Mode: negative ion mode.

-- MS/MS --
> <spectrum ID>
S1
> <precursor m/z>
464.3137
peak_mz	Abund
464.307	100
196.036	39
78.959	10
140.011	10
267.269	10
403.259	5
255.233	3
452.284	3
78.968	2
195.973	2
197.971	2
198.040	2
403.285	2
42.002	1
Ranked ion formulas (unconfirmed): C23H47NO6P-, score 0.77. The first would be C23H48NO6P as [M-H]-. Under C23H47NO6P-: fragments: 403.259 C21H40O5P-, 267.269 C18H35O-, 255.233 C16H31O2-, 140.011 C2H7NO4P-, 78.959 O3P-. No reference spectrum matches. Retention 3.1 min.

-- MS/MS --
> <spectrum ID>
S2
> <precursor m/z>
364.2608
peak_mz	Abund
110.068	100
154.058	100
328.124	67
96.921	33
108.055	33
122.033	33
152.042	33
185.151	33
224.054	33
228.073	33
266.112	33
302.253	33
Ion formula probably C20H34N3O3-. Much of the strong signal is not assigned to this ion. Retention 3.0 min.

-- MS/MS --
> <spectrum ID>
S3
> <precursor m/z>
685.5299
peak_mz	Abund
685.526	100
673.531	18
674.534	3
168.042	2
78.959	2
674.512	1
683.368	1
Likely the lipid SM 33:2;O2 (C38H75N2O6P, [M-H]-). (p = 0.76). Retention 2.9 min.
Annotated peaks: 685.526 precursor; 168.042 C4H11NO4P-; 78.959 O3P-

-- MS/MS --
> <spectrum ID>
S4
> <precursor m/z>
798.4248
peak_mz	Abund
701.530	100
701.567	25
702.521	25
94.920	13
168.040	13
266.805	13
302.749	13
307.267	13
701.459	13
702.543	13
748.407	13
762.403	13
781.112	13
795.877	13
Neutral losses: 2 H2O to 762.403. Low-mass fragments fit 168.040 C6H6N3O3-. Formula: undetermined. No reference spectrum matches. Retention 3.0 min.

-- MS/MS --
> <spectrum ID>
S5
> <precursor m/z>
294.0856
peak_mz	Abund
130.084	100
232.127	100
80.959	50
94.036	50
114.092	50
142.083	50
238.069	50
Ion formula probably C11H12N5O5-. This ion alone may not settle the call. Retention 2.9 min.

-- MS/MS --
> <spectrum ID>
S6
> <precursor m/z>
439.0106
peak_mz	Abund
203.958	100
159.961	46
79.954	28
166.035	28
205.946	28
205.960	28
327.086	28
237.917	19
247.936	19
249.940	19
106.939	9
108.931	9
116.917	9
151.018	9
Reads as inorganic or metal-containing ion. (p = 0.65). Retention 3.2 min.

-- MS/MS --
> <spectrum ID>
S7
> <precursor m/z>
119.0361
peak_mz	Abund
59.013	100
Ion formula probably C4H7O4-. May be an in-source fragment. (p = 0.72). Retention 2.9 min.
Annotated peaks: 59.013 C2H3O2- (loss of C2H4O2)

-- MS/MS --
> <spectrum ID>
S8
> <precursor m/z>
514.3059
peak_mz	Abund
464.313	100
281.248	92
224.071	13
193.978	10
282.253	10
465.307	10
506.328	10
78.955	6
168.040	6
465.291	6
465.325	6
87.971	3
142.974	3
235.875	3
Ion formula probably C24H50ClNO6P-. A better scan would help confirm this. (p = 0.69). Retention 3.0 min.
Annotated peaks: 281.248 C18H33O2-; 193.978 C5H6ClNO3P-

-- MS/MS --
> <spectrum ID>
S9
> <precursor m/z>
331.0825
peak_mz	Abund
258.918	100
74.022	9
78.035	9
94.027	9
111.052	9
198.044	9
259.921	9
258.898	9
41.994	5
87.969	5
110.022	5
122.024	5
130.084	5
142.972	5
Ion formula probably C17H15O7-. Much of the strong signal is not assigned to this ion. The spectrum may be mixed. Retention 3.0 min.

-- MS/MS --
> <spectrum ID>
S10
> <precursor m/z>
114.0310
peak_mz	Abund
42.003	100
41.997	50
The ion is C3H4N3O2-. A better scan would help confirm this. Much of the strong signal is not assigned to this ion. Retention 3.0 min.

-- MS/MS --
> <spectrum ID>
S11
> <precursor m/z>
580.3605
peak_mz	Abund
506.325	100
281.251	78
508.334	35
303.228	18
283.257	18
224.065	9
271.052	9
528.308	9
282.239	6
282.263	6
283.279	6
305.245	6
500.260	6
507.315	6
Likely the lipid LPC 18:1 (C26H52NO7P, [M+CH3COO]-). Retention 3.1 min.

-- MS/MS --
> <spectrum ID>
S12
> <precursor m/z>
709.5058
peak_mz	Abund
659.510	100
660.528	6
A weak lead: SM 32:1;O2, C37H75N2O6P, [M+Cl]-. This ion alone may not settle the call. (p = 0.69). Retention 2.9 min.
Annotated peaks: 660.528 C37H75NO6P- (loss of ClN)

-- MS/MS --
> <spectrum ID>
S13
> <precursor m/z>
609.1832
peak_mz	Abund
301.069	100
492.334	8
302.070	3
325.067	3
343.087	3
Likely formula C28H34O15 ([M-H]-, ion C28H33O15-). Class: Flavonoids. A better scan would help confirm this. (p = 0.82). Retention 3.0 min.
Ranked candidates for C28H34O15 [M-H]-: Neohesperidin, COc1ccc(C2CC(=O)c3c(O)cc(OC4OC(CO)C(O)C(O)C4OC4OC(C)C(O)C(O)C4O)cc3O2)cc1O: 0.12; COc1cc(O)cc(C2CC(=O)c3c(O)cc(OC4OC(CO)C(O)C(O)C4OC4OC(C)C(O)C(O)C4O)cc3O2)c1: 0.03; none of these: 0.85
Annotated peaks: 301.069 C16H13O6-

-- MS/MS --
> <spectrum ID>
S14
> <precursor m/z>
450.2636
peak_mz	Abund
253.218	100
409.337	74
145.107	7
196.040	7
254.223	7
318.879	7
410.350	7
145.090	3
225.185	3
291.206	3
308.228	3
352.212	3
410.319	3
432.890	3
Likely the lipid LPE 16:1 (C21H42NO7P, [M-H]-). (p = 0.77). Retention 3.2 min.
Annotated peaks: 253.218 C16H29O2- (loss of C5H12NO5P)

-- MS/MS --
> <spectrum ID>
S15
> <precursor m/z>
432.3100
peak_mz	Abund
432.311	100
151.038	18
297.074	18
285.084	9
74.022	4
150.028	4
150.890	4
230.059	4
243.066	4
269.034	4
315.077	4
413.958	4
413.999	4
Ion formula probably C26H42NO4-. A better scan would help confirm this. Retention 3.0 min.

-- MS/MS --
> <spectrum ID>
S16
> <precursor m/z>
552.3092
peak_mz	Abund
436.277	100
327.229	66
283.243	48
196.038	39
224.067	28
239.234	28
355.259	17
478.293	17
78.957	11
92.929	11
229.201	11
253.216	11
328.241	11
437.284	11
Ranked ion formulas (unconfirmed): C29H47NO7P-, score 0.79. The first would be C29H48NO7P as [M-H]-. Under C29H47NO7P-: assigned ions: 437.284 C25H42O4P-, 355.259 C17H40O5P-, 327.229 C15H36O5P-, 283.243 C21H31-, 253.216 C16H29O2-, 196.038 C5H11NO5P-. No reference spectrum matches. Retention 3.1 min.

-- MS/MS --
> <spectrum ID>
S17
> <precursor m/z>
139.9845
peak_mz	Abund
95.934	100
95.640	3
Tentatively [hydroxysulfonothioyl(methyl)amino]methane, CN(C)S(=O)(O)=S (C2H7NO2S2, [M-H]-). (p = 0.51). Retention 3.2 min.
Ranked candidates for C2H7NO2S2 [M-H]-: [hydroxysulfonothioyl(methyl)amino]methane, CN(C)S(=O)(O)=S: 0.51; Thiotaurine, NCCS(=O)(O)=S: 0.12; (hydroxysulfonothioylamino)ethane, CCNS(=O)(O)=S: 0.04; none of these: 0.33

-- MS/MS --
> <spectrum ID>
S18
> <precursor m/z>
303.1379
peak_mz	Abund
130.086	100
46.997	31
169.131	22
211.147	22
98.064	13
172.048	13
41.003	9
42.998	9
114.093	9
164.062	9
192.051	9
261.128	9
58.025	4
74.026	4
Low-mass fragments fit 114.093 C6H12NO-, 41.003 C2HO-. Formula: undetermined. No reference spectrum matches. Retention 3.0 min.

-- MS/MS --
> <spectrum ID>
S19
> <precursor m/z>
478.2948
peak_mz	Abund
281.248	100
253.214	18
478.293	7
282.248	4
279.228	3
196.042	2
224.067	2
Likely formula C23H46NO7P ([M-H]-, ion C23H45NO7P-). (p = 0.98). Retention 3.1 min.
Annotated peaks: 478.293 precursor; 281.248 C18H33O2- (loss of C5H12NO5P)

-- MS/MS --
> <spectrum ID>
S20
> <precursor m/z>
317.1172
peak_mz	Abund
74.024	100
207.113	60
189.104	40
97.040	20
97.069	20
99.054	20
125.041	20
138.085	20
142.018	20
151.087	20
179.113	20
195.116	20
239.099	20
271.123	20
Low-mass fragments fit 74.024 C2H4NO2-. Often a marker: 74.024 (glycinate); isomers are possible. Ranked ion formulas (unconfirmed): C13H21N2O5S-, score 0.10. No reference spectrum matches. Retention 3.1 min.

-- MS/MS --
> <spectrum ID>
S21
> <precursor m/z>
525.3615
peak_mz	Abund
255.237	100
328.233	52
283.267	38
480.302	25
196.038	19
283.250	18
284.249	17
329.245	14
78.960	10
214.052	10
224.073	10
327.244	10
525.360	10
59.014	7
Low-mass fragments fit 59.014 C2H3O2-. Formula: undetermined. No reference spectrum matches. The spectrum may be mixed. Retention 3.1 min.

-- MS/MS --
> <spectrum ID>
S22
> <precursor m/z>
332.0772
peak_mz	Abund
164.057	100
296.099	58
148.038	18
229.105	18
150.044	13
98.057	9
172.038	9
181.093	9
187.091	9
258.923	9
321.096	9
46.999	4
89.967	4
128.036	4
Ion formula probably C11H15ClN5O5-. (p = 0.68). Retention 3.2 min.
Annotated peaks: 296.099 C11H14N5O5- (loss of HCl); 229.105 C9H15N3O4-•; 150.044 C4H9ClN3O- (loss of C7H6N2O4); 128.036 C5H6NO3-

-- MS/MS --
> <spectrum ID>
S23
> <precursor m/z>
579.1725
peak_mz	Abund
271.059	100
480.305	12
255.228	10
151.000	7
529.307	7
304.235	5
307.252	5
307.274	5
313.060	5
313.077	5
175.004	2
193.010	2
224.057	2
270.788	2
Likely formula C27H32O14 ([M-H]-, ion C27H31O14-). Retention 3.0 min.

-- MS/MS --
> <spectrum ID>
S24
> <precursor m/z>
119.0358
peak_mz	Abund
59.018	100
The ion is C4H7O4-. May be an in-source fragment. Much of the strong signal is not assigned to this ion. Retention 3.0 min.

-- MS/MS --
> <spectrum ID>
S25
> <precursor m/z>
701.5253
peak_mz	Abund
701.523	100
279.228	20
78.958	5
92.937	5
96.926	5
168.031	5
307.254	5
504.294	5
Ranked ion formulas (unconfirmed): C38H74N2O7P-, score 0.11. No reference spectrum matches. Retention 3.0 min.

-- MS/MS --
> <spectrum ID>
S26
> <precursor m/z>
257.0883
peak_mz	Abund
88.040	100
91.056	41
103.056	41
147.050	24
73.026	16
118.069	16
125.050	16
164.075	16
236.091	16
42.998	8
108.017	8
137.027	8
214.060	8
Low-mass fragments fit 88.040 C3H6NO2-. Formula: undetermined. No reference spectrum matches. Retention 3.2 min.

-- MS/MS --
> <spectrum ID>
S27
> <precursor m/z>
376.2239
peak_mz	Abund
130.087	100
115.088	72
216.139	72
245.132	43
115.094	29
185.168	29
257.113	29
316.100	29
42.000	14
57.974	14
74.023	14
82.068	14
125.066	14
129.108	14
Ion formula probably C20H30N3O4-. (p = 0.79). Retention 3.0 min.
Ranked candidates for C20H31N3O4 [M-H]-: Val-Phe-Ile, CCC(C)C(NC(=O)C(Cc1ccccc1)NC(=O)C(N)C(C)C)C(=O)O: 0.16; Phe-Val-Leu, CC(C)CC(NC(=O)C(NC(=O)C(N)Cc1ccccc1)C(C)C)C(=O)O: 0.11; Val-Phe-Leu, CC(C)CC(NC(=O)C(Cc1ccccc1)NC(=O)C(N)C(C)C)C(=O)O: 0.10; none of these: 0.63
Annotated peaks: 245.132 C19H17- (loss of CH13N3O4); 216.139 C14H18NO- (loss of C6H12N2O3); 130.087 C6H12NO2-; 115.088 C5H11N2O-; 42.000 CNO-

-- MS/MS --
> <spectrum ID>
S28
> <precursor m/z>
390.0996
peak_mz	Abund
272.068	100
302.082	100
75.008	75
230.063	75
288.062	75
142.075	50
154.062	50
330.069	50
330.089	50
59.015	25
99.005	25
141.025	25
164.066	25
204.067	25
Low-mass fragments fit 75.008 C2H3O3-, 59.015 C2H3O2-. Formula: undetermined. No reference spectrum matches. Retention 3.0 min.

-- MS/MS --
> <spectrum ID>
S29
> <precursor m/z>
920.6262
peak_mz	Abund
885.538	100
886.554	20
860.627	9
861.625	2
Ion formula probably C48H90NO15-. This ion alone may not settle the call. Much of the strong signal is not assigned to this ion. Retention 3.0 min.

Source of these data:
Sample origin: Homo sapiens
Mass spectrometer: ABI Sciex 6600 TripleTOF
Sample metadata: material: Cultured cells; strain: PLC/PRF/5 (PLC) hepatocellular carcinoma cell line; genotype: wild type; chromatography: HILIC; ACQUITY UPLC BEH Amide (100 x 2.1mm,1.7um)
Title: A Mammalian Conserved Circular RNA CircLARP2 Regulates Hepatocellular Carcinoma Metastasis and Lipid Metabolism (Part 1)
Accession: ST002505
